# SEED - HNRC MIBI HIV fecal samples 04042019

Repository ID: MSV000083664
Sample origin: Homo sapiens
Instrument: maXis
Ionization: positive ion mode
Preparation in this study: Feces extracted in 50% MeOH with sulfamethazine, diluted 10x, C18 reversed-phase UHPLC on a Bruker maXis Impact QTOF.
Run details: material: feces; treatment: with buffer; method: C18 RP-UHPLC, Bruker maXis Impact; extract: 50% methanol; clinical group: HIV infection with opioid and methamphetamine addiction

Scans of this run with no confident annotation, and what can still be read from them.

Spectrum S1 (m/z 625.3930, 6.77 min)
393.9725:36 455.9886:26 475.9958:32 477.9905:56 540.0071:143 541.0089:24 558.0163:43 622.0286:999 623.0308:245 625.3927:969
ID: Ion formula C32H58NaO10+; adduct and structure open. This ion alone may not settle the call. Much of the strong signal is not assigned to this ion.

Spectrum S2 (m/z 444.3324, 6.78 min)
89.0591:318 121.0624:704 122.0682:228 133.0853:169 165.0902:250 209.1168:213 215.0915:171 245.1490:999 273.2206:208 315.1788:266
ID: Best ion formula, uncertain: C24H46NO6+. Much of the strong signal is not assigned to this ion.

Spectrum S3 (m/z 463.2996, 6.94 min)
111.0409:27[C4H8NaO2+] 171.0621:24[C6H12NaO4+] 338.1641:27 345.2397:24 421.2663:40 433.2567:50[C23H38NaO6+] 463.3029:999[C25H44NaO6+ (precursor)]
ID: Best ion formula, uncertain: C25H44NaO6+. This ion alone may not settle the call.

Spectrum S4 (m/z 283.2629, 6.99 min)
83.0860:508[C6H11+] 93.0700:695[C7H9+] 95.0855:540[C7H11+] 97.0646:500[C6H9O+] 97.1009:613[C7H13+] 107.0848:786[C8H11+] 109.1011:454[C8H13+] 121.1005:999[C9H13+] 135.1158:926[C10H15+] 149.1322:682[C11H17+]
ID: C18H35O2+; most likely C18H34O2 as [M+H]+. No structure assigned.

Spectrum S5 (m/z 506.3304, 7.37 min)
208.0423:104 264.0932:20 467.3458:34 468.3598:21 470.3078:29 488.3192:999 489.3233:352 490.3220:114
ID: Losses from the precursor: H2O to 488.3192. Ranked ion formulas (unconfirmed): C29H48NO4S+ 0.49; C23H49NNaO9+ 0.48. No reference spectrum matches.

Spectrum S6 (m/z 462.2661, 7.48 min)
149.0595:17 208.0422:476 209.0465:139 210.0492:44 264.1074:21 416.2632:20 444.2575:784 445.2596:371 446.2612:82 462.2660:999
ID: Ranked ion formulas (unconfirmed): C26H40NO4S+ 0.50; C20H41NNaO9+ 0.49. Top candidate: [M+H]+ of C26H39NO4S. If C26H40NO4S+: peaks explained: 444.2575 C26H38NO3S+, 208.0422 C10H10NO2S+. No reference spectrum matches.

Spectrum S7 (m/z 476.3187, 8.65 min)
81.0696:47[C6H9+] 184.8887:75 194.0269:145[C9H8NO2S+] 251.0477:87 307.1115:59 363.1727:60 458.3094:999[C28H44NO2S+] 459.3112:415 460.3059:67 461.3083:46
ID: Best ion formula, uncertain: C28H46NO3S+.

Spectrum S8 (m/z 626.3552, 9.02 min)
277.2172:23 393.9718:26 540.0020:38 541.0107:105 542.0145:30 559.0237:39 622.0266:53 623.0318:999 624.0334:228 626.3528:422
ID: Best ion formula, uncertain: C32H52NO11+. A better scan would help confirm this. Much of the strong signal is not assigned to this ion.

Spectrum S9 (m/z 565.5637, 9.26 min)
184.8857:94 281.2955:199[C18H37N2+] 282.2783:818[C18H36NO+] 283.2815:193 299.3072:195[C18H39N2O+] 309.3240:118[C20H41N2+] 310.3091:999[C20H40NO+] 311.3087:119 327.3371:171[C20H43N2O+] 565.5656:108[C36H73N2O2+ (precursor)]
ID: Likely N-[2-(hexadecanoylamino)ethyl]octadecanamide, CCCCCCCCCCCCCCCCCC(=O)NCCNC(=O)CCCCCCCCCCCCCCC or a close isomer (C36H72N2O2, [M+H]+). Class: Fatty Acyls.
Possible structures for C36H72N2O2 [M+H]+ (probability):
N-[2-(hexadecanoylamino)ethyl]octadecanamide, CCCCCCCCCCCCCCCCCC(=O)NCCNC(=O)CCCCCCCCCCCCCCC (73%)
none of these (27%)

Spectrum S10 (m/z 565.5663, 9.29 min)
281.2926:143[C18H37N2+] 282.2786:832[C18H36NO+] 283.2820:141 299.3051:279[C18H39N2O+] 309.3293:232 310.3109:999[C20H40NO+] 311.3145:295 327.3372:175[C20H43N2O+] 427.3207:72 565.5659:103[C36H73N2O2+ (precursor)]
ID: Likely N-[2-(hexadecanoylamino)ethyl]octadecanamide, CCCCCCCCCCCCCCCCCC(=O)NCCNC(=O)CCCCCCCCCCCCCCC or a close isomer (C36H72N2O2, [M+H]+).
Possible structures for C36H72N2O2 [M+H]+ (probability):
N-[2-(hexadecanoylamino)ethyl]octadecanamide, CCCCCCCCCCCCCCCCCC(=O)NCCNC(=O)CCCCCCCCCCCCCCC (73%)
none of these (27%)

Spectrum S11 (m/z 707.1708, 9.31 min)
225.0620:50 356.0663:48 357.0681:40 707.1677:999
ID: Reads as siloxane background ion. A better scan would help confirm this.

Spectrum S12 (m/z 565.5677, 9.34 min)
281.2922:175[C18H37N2+] 282.2794:938[C18H36NO+] 283.2824:215 299.3042:212[C18H39N2O+] 309.3263:127[C20H41N2+] 310.3111:999[C20H40NO+] 311.3150:255 327.3364:233[C20H43N2O+] 328.3398:66 565.5615:97[C36H73N2O2+ (precursor)]
ID: Likely N-[2-(hexadecanoylamino)ethyl]octadecanamide, CCCCCCCCCCCCCCCCCC(=O)NCCNC(=O)CCCCCCCCCCCCCCC or a close isomer (C36H72N2O2, [M+H]+).
Possible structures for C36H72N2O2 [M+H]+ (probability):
N-[2-(hexadecanoylamino)ethyl]octadecanamide, CCCCCCCCCCCCCCCCCC(=O)NCCNC(=O)CCCCCCCCCCCCCCC (73%)
none of these (27%)

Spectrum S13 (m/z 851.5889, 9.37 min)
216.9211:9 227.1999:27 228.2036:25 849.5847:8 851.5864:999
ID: Ion formula C46H84NaO12+; adduct and structure open. This ion alone may not settle the call.

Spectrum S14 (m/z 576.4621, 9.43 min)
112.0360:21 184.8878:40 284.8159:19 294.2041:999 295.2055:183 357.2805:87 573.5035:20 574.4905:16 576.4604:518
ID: Ranked ion formulas (unconfirmed): C35H62NO5+ 0.51. If C35H62NO5+: assigned ions: 357.2805 C24H37O2+, 294.2041 C17H28NO3+. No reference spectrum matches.

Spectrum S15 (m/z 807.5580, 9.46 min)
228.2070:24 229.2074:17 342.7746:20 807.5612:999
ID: Ion formula C44H80NaO11+; adduct and structure open. This ion alone may not settle the call.

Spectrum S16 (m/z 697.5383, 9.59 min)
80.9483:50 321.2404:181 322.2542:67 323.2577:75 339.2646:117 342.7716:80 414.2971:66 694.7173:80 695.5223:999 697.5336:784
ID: Best ion formula, uncertain: C42H74NaO6+.

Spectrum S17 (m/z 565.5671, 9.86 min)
184.8871:102 281.2934:181[C18H37N2+] 282.2779:822[C18H36NO+] 283.2828:229 299.3027:412[C18H39N2O+] 300.3076:82 309.3268:196[C20H41N2+] 310.3110:999[C20H40NO+] 311.3145:200 327.3369:227[C20H43N2O+]
ID: Likely N-[2-(hexadecanoylamino)ethyl]octadecanamide, CCCCCCCCCCCCCCCCCC(=O)NCCNC(=O)CCCCCCCCCCCCCCC or a close isomer (C36H72N2O2, [M+H]+). Class: Fatty Acyls.
Possible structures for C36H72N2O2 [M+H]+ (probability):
N-[2-(hexadecanoylamino)ethyl]octadecanamide, CCCCCCCCCCCCCCCCCC(=O)NCCNC(=O)CCCCCCCCCCCCCCC (73%)
none of these (27%)

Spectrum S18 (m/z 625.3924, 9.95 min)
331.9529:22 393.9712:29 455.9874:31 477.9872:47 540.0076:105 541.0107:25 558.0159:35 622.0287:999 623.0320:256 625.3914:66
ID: Ion formula C32H58NaO10+; adduct and structure open. This ion alone may not settle the call. Much of the strong signal is not assigned to this ion.

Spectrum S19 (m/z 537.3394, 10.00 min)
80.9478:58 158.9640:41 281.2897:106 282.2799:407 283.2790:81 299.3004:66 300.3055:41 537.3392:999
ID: Ion formula C28H50NaO8+; adduct and structure open. This ion alone may not settle the call.

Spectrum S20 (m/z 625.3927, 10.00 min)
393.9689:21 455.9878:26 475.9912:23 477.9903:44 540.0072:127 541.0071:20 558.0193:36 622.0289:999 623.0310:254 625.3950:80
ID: Ion formula C32H58NaO10+; adduct and structure open. This ion alone may not settle the call. Much of the strong signal is not assigned to this ion.

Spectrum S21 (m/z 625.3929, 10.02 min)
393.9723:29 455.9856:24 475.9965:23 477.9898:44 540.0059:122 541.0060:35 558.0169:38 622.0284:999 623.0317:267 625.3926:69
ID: Ion formula C32H58NaO10+; adduct and structure open. This ion alone may not settle the call. Much of the strong signal is not assigned to this ion.

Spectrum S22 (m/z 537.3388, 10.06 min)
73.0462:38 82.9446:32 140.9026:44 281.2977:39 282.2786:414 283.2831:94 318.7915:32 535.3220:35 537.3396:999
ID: Best ion formula, uncertain: C28H50NaO8+. This ion alone may not settle the call.

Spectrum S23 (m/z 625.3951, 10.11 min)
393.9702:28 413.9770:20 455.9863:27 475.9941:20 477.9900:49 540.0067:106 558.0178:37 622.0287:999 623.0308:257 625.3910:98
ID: Best ion formula, uncertain: C34H57O10+. This spectrum alone may not be enough to confirm it. Much of the strong signal is not assigned to this ion.

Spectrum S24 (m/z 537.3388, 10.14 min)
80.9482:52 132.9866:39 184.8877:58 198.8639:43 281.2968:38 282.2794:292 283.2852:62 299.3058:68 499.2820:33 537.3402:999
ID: Best ion formula, uncertain: C28H50NaO8+. This ion alone may not settle the call.

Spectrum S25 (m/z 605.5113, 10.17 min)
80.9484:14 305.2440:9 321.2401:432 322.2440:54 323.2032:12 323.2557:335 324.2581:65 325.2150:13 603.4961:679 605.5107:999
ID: C36H70NaO5+; most likely C36H70O5 as [M+Na]+. No structure assigned. This ion alone may not settle the call.

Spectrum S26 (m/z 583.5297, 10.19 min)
95.0858:162[C7H11+] 121.1002:203[C9H13+] 141.1277:147[C9H17O+] 149.1316:146[C11H17+] 163.1466:228[C12H19+] 247.2413:505[C18H31+] 265.2521:815[C18H33O+] 266.2542:213 283.2615:254[C18H35O2+] 581.3640:999
ID: Ion formula C36H71O5+; adduct and structure open.

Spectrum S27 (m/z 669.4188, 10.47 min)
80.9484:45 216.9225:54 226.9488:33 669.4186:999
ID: Ion formula C34H62NaO11+; adduct and structure open. This ion alone may not settle the call.

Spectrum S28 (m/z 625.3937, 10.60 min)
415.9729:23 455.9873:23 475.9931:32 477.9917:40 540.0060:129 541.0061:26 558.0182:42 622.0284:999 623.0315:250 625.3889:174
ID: Best ion formula, uncertain: C32H58NaO10+. This ion alone may not settle the call. Much of the strong signal is not assigned to this ion.

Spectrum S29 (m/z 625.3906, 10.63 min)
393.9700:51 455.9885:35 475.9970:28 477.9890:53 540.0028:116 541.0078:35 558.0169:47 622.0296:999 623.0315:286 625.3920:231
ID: Ion formula C32H58NaO10+; adduct and structure open. This ion alone may not settle the call. Much of the strong signal is not assigned to this ion.

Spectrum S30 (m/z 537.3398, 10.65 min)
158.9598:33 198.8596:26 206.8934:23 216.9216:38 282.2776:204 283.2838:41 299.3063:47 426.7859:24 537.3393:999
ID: Ion formula C28H50NaO8+; adduct and structure open. This ion alone may not settle the call.

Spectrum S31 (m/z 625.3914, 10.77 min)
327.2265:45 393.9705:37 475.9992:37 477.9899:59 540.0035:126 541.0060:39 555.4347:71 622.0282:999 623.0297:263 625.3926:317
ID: Ion formula C32H58NaO10+; adduct and structure open. This ion alone may not settle the call. Much of the strong signal is not assigned to this ion.

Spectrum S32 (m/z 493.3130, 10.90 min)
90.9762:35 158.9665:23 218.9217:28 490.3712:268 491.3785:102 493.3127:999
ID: Ion formula C26H46NaO7+; adduct and structure open. This ion alone may not settle the call.

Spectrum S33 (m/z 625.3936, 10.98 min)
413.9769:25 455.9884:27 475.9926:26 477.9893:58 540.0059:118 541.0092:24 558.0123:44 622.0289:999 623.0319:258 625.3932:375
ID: Ion formula C32H58NaO10+; adduct and structure open. This ion alone may not settle the call. Much of the strong signal is not assigned to this ion.

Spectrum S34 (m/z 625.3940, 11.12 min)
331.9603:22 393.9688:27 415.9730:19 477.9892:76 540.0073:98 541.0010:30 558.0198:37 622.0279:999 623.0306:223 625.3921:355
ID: Ion formula C32H58NaO10+; adduct and structure open. This ion alone may not settle the call. Much of the strong signal is not assigned to this ion.
